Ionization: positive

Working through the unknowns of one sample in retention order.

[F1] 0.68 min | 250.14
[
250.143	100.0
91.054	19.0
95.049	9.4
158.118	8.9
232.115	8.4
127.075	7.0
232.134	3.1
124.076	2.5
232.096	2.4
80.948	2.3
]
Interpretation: By mass alone: 158.118 C8H16NO2+, 127.075 C7H11O2+, 124.076 C7H10NO+, 95.049 C6H7O+. No confident formula. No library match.

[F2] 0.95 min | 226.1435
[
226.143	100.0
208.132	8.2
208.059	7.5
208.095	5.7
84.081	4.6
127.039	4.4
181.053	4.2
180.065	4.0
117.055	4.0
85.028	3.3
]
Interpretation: By mass alone: 127.039 C6H7O3+, 117.055 C5H9O3+, 85.028 C4H5O2+, 84.081 C5H10N+. No confident formula. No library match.

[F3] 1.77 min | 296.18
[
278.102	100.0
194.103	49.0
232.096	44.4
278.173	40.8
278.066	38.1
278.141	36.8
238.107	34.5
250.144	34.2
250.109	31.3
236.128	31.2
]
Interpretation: No confident formula. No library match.
